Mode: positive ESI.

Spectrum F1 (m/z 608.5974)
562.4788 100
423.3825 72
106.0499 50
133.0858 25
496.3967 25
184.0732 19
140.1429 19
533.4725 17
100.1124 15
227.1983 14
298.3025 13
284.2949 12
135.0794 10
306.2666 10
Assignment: Tentative composition C39H78NO3+. A better scan would help confirm this. Confidence 0.81. tR 1918 s.

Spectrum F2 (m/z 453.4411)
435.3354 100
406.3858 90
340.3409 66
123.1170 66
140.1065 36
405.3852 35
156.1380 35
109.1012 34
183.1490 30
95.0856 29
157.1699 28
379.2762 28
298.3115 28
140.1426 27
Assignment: Tentative composition C28H57N2O2+. This ion alone may not settle the call. Confidence 0.60. tR 1919 s.

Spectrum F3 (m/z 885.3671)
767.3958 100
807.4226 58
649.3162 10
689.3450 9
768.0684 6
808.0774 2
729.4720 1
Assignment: Tentative composition C53H59O8P2+. A better scan would help confirm this. tR 1924 s.

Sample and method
Organism: Homo sapiens
Mass spectrometer: LTQ Orbitrap Velos
Preparation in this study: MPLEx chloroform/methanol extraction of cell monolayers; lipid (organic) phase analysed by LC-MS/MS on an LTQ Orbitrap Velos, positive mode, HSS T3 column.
Sample: time: 0 h; material: primary human airway epithelial cells; method: lipidomics LC-MS/MS positive mode, HSS T3 column, LTQ Orbitrap Velos; treatment: mock infection
Study: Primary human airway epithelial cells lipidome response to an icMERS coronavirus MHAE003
